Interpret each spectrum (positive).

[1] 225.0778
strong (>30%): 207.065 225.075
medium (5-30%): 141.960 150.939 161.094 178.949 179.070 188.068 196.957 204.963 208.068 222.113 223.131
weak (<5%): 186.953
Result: C11H13O5+; most likely C11H12O5 as [M+H]+. No structure assigned. RT = 4.8 min.
Assigned peaks: 179.070 = C10H11O3+ (CH2O2 lost); 207.065 = C11H11O4+ (H2O lost); 225.075 = C11H13O5+ (precursor)
Chance of each structure for C11H12O5 [M+H]+: Sinapic acid, COc1cc(C=CC(=O)O)cc(OC)c1O, p=10%; Convolvulopyrone, COc1cc(C=C(C)C(=O)O)oc(=O)c1C, p=3%; something else, p=87%

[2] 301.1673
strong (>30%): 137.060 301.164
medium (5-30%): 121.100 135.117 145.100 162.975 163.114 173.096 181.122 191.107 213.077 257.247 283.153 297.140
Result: Formula candidates: C15H25O6+ (42% of fragment height). If right, neutral C15H24O6, [M+H]+. If C15H25O6+: assigned ions: 213.077 C10H13O5+, 191.107 C12H15O2+, 181.122 C11H17O2+, 173.096 C12H13O+, 137.060 C8H9O2+, 135.117 C10H15+. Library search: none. RT = 4.8 min

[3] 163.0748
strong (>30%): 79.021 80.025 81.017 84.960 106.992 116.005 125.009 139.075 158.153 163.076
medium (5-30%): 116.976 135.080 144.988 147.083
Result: Precursor loses CO to 135.080. Formula: undetermined. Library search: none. RT = 4.8 min

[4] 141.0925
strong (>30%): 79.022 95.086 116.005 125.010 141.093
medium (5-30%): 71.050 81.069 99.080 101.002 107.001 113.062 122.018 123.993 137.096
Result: Tentative composition C8H13O2+. A better scan would help confirm this. Some main peaks are unassigned, so the spectrum may be mixed. RT = 4.9 min

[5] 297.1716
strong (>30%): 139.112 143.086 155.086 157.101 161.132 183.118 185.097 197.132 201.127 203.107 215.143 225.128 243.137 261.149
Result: C16H25O5+; most likely C16H24O5 as [M+H]+. No structure assigned. RT = 4.9 min.
Assigned peaks: 139.112 = C9H15O+; 143.086 = C11H11+; 155.086 = C12H11+; 157.101 = C12H13+; 183.118 = C14H15+; 185.097 = C13H13O+; 197.132 = C15H17+; 201.127 = C14H17O+ (C2H8O4 lost); 203.107 = C13H15O2+ (C3H10O3 lost); 215.143 = C15H19O+ (CH6O4 lost); 225.128 = C16H17O+ (H8O4 lost); 261.149 = C16H21O3+ (2 H2O lost)
Chance of each structure for C16H24O5 [M+H]+: CC(=O)CCCC=CC1CC(O)CC1C(O)C=CC(=O)O, p=17%; CC(=O)CCCCC(O)C1CCC2=C(O1)C(O)CCC2=O, p=6%; something else, p=77%

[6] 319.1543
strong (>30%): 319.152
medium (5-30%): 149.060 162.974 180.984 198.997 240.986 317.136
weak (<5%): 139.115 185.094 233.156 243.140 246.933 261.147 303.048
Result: The ion is C16H24NaO5+. Another ion of the same compound would help confirm this. RT = 4.9 min

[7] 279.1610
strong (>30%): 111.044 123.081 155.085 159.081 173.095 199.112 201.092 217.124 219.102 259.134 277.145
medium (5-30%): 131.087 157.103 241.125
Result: C16H23O4+; most likely C16H22O4 as [M+H]+. No structure assigned. RT = 4.9 min

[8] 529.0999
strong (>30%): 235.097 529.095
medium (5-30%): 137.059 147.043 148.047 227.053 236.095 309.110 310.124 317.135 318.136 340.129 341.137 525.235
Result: Tentative composition C23H22NaO13+. A better scan would help confirm this. RT = 4.9 min

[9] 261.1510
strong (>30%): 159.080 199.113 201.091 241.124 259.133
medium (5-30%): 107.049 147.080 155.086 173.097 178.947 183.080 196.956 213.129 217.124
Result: Tentative composition C16H21O3+. RT = 4.9 min

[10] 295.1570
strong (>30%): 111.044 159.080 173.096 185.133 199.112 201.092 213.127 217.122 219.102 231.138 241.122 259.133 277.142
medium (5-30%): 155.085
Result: [M+H]+ of C16H22O5; best candidate, uncertain: CC(=O)CCCC=CC1CC(=O)CC1C(O)C=CC(=O)O. RT = 4.9 min.
Assigned peaks: 111.044 = C6H7O2+; 159.080 = C11H11O+; 173.096 = C12H13O+; 185.133 = C14H17+; 199.112 = C14H15O+ (C2H8O4 lost); 201.092 = C13H13O2+ (C3H10O3 lost); 213.127 = C15H17O+ (CH6O4 lost); 217.122 = C14H17O2+ (C2H6O3 lost); 219.102 = C13H15O3+ (C3H8O2 lost); 231.138 = C15H19O2+ (CH2O2 + H2O lost); 241.122 = C16H17O2+ (3 H2O lost); 259.133 = C16H19O3+ (2 H2O lost)
Chance of each structure for C16H22O5 [M+H]+: CC(=O)CCCC=CC1CC(=O)CC1C(O)C=CC(=O)O, p=54%; something else, p=46%

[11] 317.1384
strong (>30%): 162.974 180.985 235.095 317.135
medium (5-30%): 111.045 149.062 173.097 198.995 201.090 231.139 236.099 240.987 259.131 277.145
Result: Tentative composition C16H22NaO5+. RT = 5.0 min

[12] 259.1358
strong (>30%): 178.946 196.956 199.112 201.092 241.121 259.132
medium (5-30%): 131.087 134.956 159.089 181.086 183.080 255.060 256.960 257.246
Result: The ion is C16H19O3+. A better scan would help confirm this. RT = 5.0 min

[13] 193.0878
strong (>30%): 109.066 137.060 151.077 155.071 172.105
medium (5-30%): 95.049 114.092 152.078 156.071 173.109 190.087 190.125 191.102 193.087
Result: Tentative composition C11H13O3+. Another ion of the same compound would help confirm this. RT = 5.0 min.
Assigned peaks: 95.049 = C6H7O+ (C5H6O2 lost); 109.066 = C7H9O+ (C4H4O2 lost); 137.060 = C8H9O2+ (C3H4O lost); 151.077 = C9H11O2+ (C2H2O lost); 155.071 = C8H11O3+ (C3H2 lost); 193.087 = C11H13O3+ (precursor)

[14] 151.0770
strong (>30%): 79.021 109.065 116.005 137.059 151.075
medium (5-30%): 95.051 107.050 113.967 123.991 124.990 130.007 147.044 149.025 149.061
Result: Tentative composition C9H11O2+. Some main peaks are unassigned, so the spectrum may be mixed. RT = 5.0 min

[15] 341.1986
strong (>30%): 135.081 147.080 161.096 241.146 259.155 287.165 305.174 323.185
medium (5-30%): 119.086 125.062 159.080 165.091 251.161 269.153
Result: Tentative composition C18H29O6+. RT = 5.0 min.
Assigned peaks: 119.086 = C9H11+; 135.081 = C9H11O+; 147.080 = C10H11O+; 159.080 = C11H11O+; 161.096 = C11H13O+; 165.091 = C10H13O2+; 259.155 = C13H23O5+ (C5H6O lost); 269.153 = C18H21O2+ (H8O4 lost); 287.165 = C18H23O3+ (3 H2O lost); 305.174 = C18H25O4+ (2 H2O lost); 323.185 = C18H27O5+ (H2O lost)

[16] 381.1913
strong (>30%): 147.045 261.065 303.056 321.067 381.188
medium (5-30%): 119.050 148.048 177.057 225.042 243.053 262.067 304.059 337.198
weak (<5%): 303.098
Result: The ion is C18H30NaO7+. A better scan would help confirm this. RT = 5.0 min

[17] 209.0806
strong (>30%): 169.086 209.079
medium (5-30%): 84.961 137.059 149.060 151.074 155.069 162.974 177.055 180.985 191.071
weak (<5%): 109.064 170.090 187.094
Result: The ion is C9H14NaO4+. Another ion of the same compound would help confirm this. RT = 5.0 min

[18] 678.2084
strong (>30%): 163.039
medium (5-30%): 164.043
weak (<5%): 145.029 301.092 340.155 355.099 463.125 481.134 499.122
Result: [M+NH4]+ of C31H32O16; a weak lead is CC(O)(CC(=O)O)CC(=O)OC1CC(O)(C(=O)O)CC(OC(=O)C=Cc2ccc(O)c(O)c2)C1OC(=O)C=Cc1ccc(O)c(O)c1 or something close to it. Likely class: Carboxylic acids and derivatives. RT = 5.1 min.
Assigned peaks: 163.039 = C9H7O3+; 301.092 = C13H17O8+
Chance of each structure for C31H32O16 [M+NH4]+: CC(O)(CC(=O)O)CC(=O)OC1C(OC(=O)C=Cc2ccc(O)c(O)c2)CC(O)(C(=O)O)CC1OC(=O)C=Cc1ccc(O)c(O)c1, p=22%; CC(O)(CC(=O)O)CC(=O)OC1CC(O)(C(=O)O)CC(OC(=O)C=Cc2ccc(O)c(O)c2)C1OC(=O)C=Cc1ccc(O)c(O)c1, p=15%; COC(=O)C1(O)CC(OC(=O)C=Cc2ccc(O)c(O)c2)C(OC(=O)C(C)(O)CC(=O)O)C(OC(=O)C=Cc2ccc(O)c(O)c2)C1, p=3%; something else, p=60%

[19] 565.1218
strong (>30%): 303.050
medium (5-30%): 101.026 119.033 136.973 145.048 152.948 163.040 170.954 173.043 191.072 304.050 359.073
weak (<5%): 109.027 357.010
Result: C25H25O15+; most likely C25H24O15 as [M+H]+. No structure assigned. A better scan would help confirm this. RT = 5.2 min.
Assigned peaks: 136.973 = C2HO7+; 163.040 = C9H7O3+; 191.072 = C11H11O3+; 303.050 = C15H11O7+; 357.010 = C13H9O12+
Chance of each structure for C25H24O15 [M+H]+: O=C(O)CC(=O)COCC1OC(Oc2c(-c3ccc(O)c(O)c3)oc3cc(O)cc(O)c3c2=O)C(O)C(O)C1O, p=7%; O=C(O)CCC(=O)OCC1OC(Oc2c(-c3ccc(O)c(O)c3)oc3cc(O)cc(O)c3c2=O)C(O)C(O)C1O (in silico), p=5%; something else, p=88%

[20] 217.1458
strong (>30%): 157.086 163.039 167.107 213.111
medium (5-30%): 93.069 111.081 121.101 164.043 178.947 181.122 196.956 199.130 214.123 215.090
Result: Precursor loses 2 H2O to 181.122. Formula: undetermined. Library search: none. RT = 5.2 min

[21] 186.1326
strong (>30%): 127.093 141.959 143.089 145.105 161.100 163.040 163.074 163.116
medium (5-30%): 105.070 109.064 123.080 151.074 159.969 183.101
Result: Formula: undetermined. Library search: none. RT = 5.3 min

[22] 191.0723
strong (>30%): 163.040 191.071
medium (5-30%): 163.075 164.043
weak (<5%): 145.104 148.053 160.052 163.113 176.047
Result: Probably not a sample metabolite as such: calcium adduct ion, CaC5H15N2O3+. RT = 5.3 min

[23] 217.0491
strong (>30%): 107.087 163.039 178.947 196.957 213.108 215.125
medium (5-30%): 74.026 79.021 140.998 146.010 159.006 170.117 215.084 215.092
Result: Tentative composition C10H10NaO4+. A better scan would help confirm this. Some main peaks are unassigned, so the spectrum may be mixed. RT = 5.3 min

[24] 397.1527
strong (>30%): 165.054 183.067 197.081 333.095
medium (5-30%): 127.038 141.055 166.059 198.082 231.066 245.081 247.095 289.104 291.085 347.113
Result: Tentative composition C19H25O9+. Likely class: Benzene and substituted derivatives. RT = 5.4 min.
Assigned peaks: 127.038 = C6H7O3+; 141.055 = C7H9O3+; 165.054 = C9H9O3+; 183.067 = C9H11O4+; 197.081 = C10H13O4+; 231.066 = C13H11O4+; 245.081 = C14H13O4+; 347.113 = C18H19O7+ (CH6O2 lost)

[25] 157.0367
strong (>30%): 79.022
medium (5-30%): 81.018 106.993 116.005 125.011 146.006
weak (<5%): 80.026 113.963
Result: The ion is C4H13O2S2+. A better scan would help confirm this. RT = 5.4 min.
Assigned peaks: 79.022 = C2H7OS+ (C2H6OS lost)

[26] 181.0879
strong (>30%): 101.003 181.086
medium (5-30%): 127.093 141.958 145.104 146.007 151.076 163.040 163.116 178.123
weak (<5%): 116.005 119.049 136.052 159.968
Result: Tentative composition C10H13O3+. Possibly formed in the source. RT = 5.4 min

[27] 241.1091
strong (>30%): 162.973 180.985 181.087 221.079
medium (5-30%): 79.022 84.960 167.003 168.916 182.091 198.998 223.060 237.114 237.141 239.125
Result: Tentative composition C12H17O5+. Another ion of the same compound would help confirm this. Some main peaks are unassigned, so the spectrum may be mixed. RT = 5.5 min

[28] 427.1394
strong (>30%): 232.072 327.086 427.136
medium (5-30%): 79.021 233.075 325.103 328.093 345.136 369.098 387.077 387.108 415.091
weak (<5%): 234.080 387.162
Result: Tentative composition C21H24NaO8+. RT = 5.5 min.
Assigned peaks: 232.072 = C11H13NaO4+•; 427.136 = C21H24NaO8+ (precursor)

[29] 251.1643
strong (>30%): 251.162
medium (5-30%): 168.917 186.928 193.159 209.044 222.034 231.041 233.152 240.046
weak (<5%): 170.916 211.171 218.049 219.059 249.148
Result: Precursor loses H2O to 233.152. Formula: undetermined. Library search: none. RT = 5.5 min

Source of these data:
Mass spectrometer: Maxis II HD Bruker q-TOF
Material: NIH natural products library plate 15
Method: filtering window 10 Da
Dataset: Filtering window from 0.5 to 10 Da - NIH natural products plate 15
